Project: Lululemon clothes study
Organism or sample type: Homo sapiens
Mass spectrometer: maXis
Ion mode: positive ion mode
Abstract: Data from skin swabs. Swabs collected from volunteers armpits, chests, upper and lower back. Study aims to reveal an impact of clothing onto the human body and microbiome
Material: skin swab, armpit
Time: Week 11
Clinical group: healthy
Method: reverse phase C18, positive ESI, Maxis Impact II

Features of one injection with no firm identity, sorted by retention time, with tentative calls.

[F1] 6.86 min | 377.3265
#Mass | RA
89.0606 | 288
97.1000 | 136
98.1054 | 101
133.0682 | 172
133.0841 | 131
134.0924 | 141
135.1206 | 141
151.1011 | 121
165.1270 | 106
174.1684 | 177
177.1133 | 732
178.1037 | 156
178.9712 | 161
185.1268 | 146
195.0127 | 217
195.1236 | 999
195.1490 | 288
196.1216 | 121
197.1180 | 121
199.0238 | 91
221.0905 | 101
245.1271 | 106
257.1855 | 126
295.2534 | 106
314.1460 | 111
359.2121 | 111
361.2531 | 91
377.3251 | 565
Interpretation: Ion formula probably C21H45O5+. This scan alone may not settle the call.

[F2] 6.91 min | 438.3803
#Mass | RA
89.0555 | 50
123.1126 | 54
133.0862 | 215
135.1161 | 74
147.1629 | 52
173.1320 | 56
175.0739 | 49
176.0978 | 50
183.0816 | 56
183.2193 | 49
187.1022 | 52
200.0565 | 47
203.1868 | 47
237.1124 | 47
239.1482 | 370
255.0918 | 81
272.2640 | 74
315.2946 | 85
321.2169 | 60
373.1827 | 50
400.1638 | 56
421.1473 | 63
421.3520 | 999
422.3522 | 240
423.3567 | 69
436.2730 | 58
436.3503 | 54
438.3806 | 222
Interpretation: Ion formula probably C23H52NO6+. Another ion of the same compound would help confirm this. Estimated probability 0.77.
Peak formulas, by exact mass: 135.1161 C10H15+; 173.1320 C13H17+; 239.1482 C10H23O6+; 421.3520 C23H49O6+ (loss of NH3); 422.3522 C22H48NO6+ (loss of CH4); 438.3806 C23H52NO6+ (precursor)

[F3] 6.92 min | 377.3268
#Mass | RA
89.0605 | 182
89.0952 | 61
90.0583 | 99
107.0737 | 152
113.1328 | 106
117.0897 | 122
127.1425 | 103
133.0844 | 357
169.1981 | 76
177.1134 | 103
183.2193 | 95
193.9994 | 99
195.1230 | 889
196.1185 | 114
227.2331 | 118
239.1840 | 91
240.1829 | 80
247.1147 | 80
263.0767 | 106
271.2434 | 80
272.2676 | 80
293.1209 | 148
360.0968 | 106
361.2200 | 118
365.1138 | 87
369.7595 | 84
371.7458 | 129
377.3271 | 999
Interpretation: C21H45O5+; most likely C21H44O5 as [M+H]+. No structure assigned. Class: Organooxygen compounds. Estimated probability 0.83.
Peak formulas, by exact mass: 89.0952 C5H13O+; 113.1328 C8H17+; 117.0897 C6H13O2+; 195.1230 C8H19O5+; 377.3271 C21H45O5+ (precursor)
Candidates for C21H44O5 [M+H]+, with the chance of each: 2-[2-[2-(2-tridecoxyethoxy)ethoxy]ethoxy]ethanol, CCCCCCCCCCCCCOCCOCCOCCOCCO (0.35); 1-[2-[2-[2-(2-hexoxyethoxy)ethoxy]ethoxy]ethoxy]heptane, CCCCCCCOCCOCCOCCOCCOCCCCCC (0.08); 1-[2-[2-[2-(2-pentoxyethoxy)ethoxy]ethoxy]ethoxy]octane, CCCCCCCCOCCOCCOCCOCCOCCCCC (0.07); 2-[2-[2-(2-tridecan-6-yloxyethoxy)ethoxy]ethoxy]ethanol, CCCCCCCC(CCCCC)OCCOCCOCCOCCO (0.07); 2-[2-[2-(2-tridecan-7-yloxyethoxy)ethoxy]ethoxy]ethanol, CCCCCCC(CCCCCC)OCCOCCOCCOCCO (0.06); something else (0.37)

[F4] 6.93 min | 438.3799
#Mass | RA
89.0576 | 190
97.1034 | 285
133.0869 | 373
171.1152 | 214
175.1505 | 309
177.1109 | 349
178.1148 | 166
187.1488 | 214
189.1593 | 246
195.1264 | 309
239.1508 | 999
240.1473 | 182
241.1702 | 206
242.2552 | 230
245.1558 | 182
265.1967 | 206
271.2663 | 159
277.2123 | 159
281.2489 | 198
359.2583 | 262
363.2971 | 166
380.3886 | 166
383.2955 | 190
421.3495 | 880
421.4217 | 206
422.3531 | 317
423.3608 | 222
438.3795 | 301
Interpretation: Composition C23H52NO6+; not identified further. This scan alone may not settle the call.

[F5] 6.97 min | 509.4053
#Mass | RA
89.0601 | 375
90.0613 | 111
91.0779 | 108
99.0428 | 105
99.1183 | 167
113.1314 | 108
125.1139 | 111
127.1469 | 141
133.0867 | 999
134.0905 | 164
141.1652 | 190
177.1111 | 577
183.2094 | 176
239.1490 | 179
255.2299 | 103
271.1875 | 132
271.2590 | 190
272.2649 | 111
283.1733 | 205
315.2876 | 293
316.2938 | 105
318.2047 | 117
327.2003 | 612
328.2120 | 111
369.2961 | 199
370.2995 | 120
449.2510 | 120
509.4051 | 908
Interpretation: Ion formula probably C27H57O8+. Class: Organooxygen compounds. Estimated probability 0.60.
Peak formulas, by exact mass: 99.0428 C5H7O2+; 99.1183 C7H15+; 113.1314 C8H17+; 127.1469 C9H19+; 141.1652 C10H21+; 183.2094 C13H27+; 239.1490 C10H23O6+; 255.2299 C16H31O2+; 271.1875 C15H27O4+; 283.1733 C12H27O7+; 315.2876 C19H39O3+; 327.2003 C14H31O8+; 509.4051 C27H57O8+ (precursor)
Candidates for C27H56O8 [M+H]+, with the chance of each: CCCCCCCCCCCCCOCCOCCOCCOCCOCCOCCOCCO (0.05); CC(C)CCCCCCCCCCOCCOCCOCCOCCOCCOCCOCCO (0.04); CCCCCCCCCCCCC(COCCOCCOCCOCCOCCOCCO)OC (0.04); CCCCCCCC(CCCCC)OCCOCCOCCOCCOCCOCCOCCO (0.03); something else (0.84)

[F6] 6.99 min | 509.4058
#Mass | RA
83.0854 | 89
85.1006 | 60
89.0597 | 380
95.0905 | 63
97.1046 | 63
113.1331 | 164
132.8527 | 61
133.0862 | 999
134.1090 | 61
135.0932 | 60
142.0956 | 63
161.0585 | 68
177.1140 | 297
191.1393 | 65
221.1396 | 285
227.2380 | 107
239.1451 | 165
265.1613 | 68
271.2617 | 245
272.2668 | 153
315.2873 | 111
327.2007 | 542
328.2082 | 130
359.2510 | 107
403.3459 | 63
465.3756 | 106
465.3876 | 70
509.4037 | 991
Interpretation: C27H57O8+; most likely C27H56O8 as [M+H]+. No structure assigned. This scan alone may not settle the call. Estimated probability 0.84.
Peak formulas, by exact mass: 83.0854 C6H11+; 85.1006 C6H13+; 113.1331 C8H17+; 161.0585 C10H9O2+; 227.2380 C15H31O+; 271.2617 C17H35O2+; 315.2873 C19H39O3+; 327.2007 C14H31O8+; 403.3459 C23H47O5+; 465.3756 C25H53O7+ (loss of C2H4O); 509.4037 C27H57O8+ (precursor)
Candidates for C27H56O8 [M+H]+, with the chance of each: CCCCCCCCCCCCCOCCOCCOCCOCCOCCOCCOCCO (0.22); CC(C)CCCCCCCCCCOCCOCCOCCOCCOCCOCCOCCO (0.09); something else (0.69)

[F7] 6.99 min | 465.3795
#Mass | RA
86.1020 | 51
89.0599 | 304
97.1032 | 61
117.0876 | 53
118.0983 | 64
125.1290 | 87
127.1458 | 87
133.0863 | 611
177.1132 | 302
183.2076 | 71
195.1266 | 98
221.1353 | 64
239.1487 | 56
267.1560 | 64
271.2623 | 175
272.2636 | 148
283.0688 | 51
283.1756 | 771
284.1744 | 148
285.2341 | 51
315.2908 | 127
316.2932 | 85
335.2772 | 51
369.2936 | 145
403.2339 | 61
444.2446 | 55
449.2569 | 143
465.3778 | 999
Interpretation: Ion formula probably C25H53O7+. This scan alone may not settle the call. Estimated probability 0.80.
Peak formulas, by exact mass: 239.1487 C10H23O6+; 271.2623 C17H35O2+; 283.1756 C12H27O7+; 315.2908 C19H39O3+; 335.2772 C18H39O5+; 465.3778 C25H53O7+ (precursor)
Candidates for C25H52O7 [M+H]+, with the chance of each: CCCCCCCCCCCCCOCCOCCOCCOCCOCCOCCO (0.27); CC(C)CCCCCCCCCCOCCOCCOCCOCCOCCOCCO (0.04); CCCCCCCCC(CCCC)OCCOCCOCCOCCOCCOCCO (0.03); CCCCCCCC(CCCCC)OCCOCCOCCOCCOCCOCCO (0.03); CCCCCCCOCCOCCOCCOCCOCCOCCOCCCCCC (0.03); something else (0.60)

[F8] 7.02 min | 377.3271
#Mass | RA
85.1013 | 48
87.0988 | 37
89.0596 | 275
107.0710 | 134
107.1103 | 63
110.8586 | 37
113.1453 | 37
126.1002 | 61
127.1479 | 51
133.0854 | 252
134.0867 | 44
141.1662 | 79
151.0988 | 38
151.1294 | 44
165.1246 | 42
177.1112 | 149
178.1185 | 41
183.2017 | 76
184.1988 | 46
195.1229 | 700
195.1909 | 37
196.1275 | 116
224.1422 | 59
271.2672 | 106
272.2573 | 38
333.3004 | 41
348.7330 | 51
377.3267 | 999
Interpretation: C21H45O5+; most likely C21H44O5 as [M+H]+. No structure assigned. This scan alone may not settle the call. Estimated probability 0.76.
Peak formulas, by exact mass: 85.1013 C6H13+; 107.0710 C4H11O3+; 127.1479 C9H19+; 195.1229 C8H19O5+; 333.3004 C19H41O4+ (loss of C2H4O); 377.3267 C21H45O5+ (precursor)
Candidates for C21H44O5 [M+H]+, with the chance of each: 2-[2-[2-(2-tridecoxyethoxy)ethoxy]ethoxy]ethanol, CCCCCCCCCCCCCOCCOCCOCCOCCO (0.30); 1-[2-[2-[2-(2-pentoxyethoxy)ethoxy]ethoxy]ethoxy]octane, CCCCCCCCOCCOCCOCCOCCOCCCCC (0.06); 2-[2-[2-(2-tridecan-5-yloxyethoxy)ethoxy]ethoxy]ethanol, CCCCCCCCC(CCCC)OCCOCCOCCOCCO (0.05); 1-[2-[2-[2-(2-hexoxyethoxy)ethoxy]ethoxy]ethoxy]heptane, CCCCCCCOCCOCCOCCOCCOCCCCCC (0.05); 2-[2-[2-(2-tridecan-6-yloxyethoxy)ethoxy]ethoxy]ethanol, CCCCCCCC(CCCCC)OCCOCCOCCOCCO (0.05); something else (0.49)

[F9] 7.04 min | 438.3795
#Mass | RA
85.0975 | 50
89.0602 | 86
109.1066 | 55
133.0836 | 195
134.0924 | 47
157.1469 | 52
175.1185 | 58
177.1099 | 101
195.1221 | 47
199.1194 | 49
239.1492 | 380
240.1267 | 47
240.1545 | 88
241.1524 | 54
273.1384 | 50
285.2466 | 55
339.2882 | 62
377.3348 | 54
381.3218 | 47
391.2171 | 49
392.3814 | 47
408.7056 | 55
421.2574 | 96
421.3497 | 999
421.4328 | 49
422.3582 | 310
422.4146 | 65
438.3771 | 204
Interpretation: Ion formula probably C23H52NO6+. Another ion of the same compound would help confirm this. Estimated probability 0.82.
Peak formulas, by exact mass: 195.1221 C8H19O5+; 239.1492 C10H23O6+; 339.2882 C21H39O3+ (loss of C2H13NO3); 421.3497 C23H49O6+ (loss of NH3); 438.3771 C23H52NO6+ (precursor)

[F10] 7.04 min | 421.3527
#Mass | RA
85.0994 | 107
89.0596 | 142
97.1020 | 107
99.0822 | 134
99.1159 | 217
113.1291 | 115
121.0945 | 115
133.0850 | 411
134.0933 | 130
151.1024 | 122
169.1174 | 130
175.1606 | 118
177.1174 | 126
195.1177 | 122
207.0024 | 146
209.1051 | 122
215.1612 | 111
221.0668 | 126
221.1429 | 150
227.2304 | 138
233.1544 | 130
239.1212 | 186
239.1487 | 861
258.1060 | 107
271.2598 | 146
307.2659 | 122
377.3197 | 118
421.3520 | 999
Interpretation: Ion formula probably C23H49O6+. Possibly formed in the source.

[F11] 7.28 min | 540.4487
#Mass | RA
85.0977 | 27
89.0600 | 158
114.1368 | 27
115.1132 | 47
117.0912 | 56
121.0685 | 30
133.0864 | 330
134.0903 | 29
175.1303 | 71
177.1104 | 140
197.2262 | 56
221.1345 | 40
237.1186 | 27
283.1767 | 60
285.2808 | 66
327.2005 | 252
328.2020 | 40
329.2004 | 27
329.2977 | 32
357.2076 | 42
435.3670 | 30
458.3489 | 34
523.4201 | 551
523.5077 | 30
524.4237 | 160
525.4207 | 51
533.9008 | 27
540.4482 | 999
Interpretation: [M+NH4]+ of C28H58O8; a weak lead is CCCCCCCCCCCCCCOCCOCCOCCOCCOCCOCCOCCO or something close to it. Estimated probability 0.61.
Peak formulas, by exact mass: 115.1132 C7H15O+; 117.0912 C6H13O2+; 197.2262 C14H29+; 283.1767 C12H27O7+; 285.2808 C18H37O2+; 327.2005 C14H31O8+; 435.3670 C24H51O6+; 523.4201 C28H59O8+ (loss of NH3); 540.4482 C28H62NO8+ (precursor)
Candidates for C28H58O8 [M+NH4]+, with the chance of each: CCCCCCCCCCCCCCOCCOCCOCCOCCOCCOCCOCCO (0.61); something else (0.39)

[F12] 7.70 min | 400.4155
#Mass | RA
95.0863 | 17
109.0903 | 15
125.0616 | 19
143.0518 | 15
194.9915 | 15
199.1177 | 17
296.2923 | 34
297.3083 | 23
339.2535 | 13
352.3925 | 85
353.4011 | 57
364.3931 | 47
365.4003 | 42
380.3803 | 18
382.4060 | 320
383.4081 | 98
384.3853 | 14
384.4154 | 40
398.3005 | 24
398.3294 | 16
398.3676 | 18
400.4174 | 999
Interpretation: Ion formula probably C25H54NO2+. Estimated probability 0.60.
Peak formulas, by exact mass: 95.0863 C7H11+; 352.3925 C24H50N+ (loss of CH4O2); 364.3931 C25H50N+ (loss of 2 H2O); 382.4060 C25H52NO+ (loss of H2O); 384.3853 C24H50NO2+ (loss of CH4); 400.4174 C25H54NO2+ (precursor)

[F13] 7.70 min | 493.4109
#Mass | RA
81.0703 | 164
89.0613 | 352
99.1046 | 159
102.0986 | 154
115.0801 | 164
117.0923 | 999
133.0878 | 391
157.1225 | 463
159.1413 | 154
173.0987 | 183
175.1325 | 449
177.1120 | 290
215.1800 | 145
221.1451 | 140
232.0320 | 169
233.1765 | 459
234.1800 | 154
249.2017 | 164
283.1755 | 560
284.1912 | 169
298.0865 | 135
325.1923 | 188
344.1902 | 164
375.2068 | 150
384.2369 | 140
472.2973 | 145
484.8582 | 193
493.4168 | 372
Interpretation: Composition C27H57O7+; not identified further. This scan alone may not settle the call.

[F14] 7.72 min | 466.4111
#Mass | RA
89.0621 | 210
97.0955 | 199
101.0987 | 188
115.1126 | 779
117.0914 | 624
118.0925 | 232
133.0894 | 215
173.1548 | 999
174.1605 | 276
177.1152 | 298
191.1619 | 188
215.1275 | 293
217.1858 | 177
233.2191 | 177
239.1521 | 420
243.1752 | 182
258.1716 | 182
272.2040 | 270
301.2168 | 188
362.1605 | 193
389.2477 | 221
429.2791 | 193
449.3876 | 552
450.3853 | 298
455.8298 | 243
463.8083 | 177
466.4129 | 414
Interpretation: Ion formula probably C25H56NO6+. Another ion of the same compound would help confirm this.

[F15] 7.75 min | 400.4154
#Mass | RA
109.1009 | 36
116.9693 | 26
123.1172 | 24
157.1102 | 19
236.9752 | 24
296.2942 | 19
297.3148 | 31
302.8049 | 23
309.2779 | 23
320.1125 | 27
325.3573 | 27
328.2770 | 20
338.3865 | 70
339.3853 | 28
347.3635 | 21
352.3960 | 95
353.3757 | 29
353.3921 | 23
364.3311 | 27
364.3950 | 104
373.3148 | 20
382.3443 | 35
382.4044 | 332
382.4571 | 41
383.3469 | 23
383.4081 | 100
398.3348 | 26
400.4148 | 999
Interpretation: Ion formula probably C25H54NO2+. Estimated probability 0.60.
Peak formulas, by exact mass: 109.1009 C8H13+; 123.1172 C9H15+; 297.3148 C20H41O+; 347.3635 C25H47+ (loss of 2 H2O + NH3); 352.3960 C24H50N+ (loss of CH4O2); 353.3757 C24H49O+ (loss of CH5NO); 364.3950 C25H50N+ (loss of 2 H2O); 382.4044 C25H52NO+ (loss of H2O); 400.4148 C25H54NO2+ (precursor)

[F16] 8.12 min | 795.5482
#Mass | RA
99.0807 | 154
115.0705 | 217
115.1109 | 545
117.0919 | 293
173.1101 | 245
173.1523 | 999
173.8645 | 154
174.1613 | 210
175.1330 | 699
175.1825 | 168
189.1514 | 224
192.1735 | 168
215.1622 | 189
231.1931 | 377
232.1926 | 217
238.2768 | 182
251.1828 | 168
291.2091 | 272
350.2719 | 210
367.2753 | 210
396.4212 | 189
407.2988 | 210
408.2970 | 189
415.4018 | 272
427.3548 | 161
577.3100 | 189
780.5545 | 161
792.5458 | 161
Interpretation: Ion formula probably C39H80NaO14+. This scan alone may not settle the call. Estimated probability 0.64.
Peak formulas, by exact mass: 99.0807 C6H11O+; 115.1109 C7H15O+; 117.0919 C6H13O2+; 173.1523 C10H21O2+; 175.1330 C9H19O3+; 215.1622 C12H23O3+; 231.1931 C13H27O3+; 251.1828 C12H27O5+
Candidates for C39H80O14 [M+Na]+, with the chance of each: CC(O)COC(C)COC(C)COC(C)COC(C)COC(C)COC(C)COC(C)COC(C)COC(C)COC(C)COC(C)COC(C)CO (0.32); something else (0.68)

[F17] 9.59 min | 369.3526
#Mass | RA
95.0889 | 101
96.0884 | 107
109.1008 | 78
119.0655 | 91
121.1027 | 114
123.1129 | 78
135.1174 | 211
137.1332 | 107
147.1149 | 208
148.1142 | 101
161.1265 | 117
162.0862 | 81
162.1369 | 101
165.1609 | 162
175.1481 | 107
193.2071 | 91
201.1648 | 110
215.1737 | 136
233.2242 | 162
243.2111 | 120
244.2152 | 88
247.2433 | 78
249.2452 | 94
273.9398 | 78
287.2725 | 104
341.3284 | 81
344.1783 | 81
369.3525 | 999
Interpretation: [M+H-H2O]+ of C27H46O; a weak lead is Cholesterol, CC(C)CCCC(C)C1CCC2C3CC=C4CC(O)CCC4(C)C3CCC12C or something close to it.

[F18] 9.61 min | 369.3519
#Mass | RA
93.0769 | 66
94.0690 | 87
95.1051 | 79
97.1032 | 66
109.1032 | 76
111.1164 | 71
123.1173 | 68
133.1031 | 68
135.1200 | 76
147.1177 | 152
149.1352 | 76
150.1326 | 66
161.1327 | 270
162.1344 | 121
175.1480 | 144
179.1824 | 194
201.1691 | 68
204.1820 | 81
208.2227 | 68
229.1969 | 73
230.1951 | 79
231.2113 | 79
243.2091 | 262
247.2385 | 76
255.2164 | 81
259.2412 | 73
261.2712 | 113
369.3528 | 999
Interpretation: Composition C27H45+; not identified further.

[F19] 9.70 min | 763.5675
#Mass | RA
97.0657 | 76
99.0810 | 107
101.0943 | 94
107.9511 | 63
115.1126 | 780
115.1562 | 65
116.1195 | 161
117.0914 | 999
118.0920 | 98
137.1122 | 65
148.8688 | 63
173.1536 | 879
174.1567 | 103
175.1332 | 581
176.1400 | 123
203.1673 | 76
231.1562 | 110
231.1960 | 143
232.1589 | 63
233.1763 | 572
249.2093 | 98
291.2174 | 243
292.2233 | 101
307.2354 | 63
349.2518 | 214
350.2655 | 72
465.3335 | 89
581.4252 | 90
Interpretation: By mass alone: 116.1195 C5H14N3+. No formula scored well. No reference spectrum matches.

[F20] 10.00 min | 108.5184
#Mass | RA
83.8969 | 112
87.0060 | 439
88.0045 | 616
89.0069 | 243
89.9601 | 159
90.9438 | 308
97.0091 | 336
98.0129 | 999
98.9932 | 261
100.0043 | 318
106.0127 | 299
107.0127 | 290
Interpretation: No formula scored well. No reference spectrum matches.
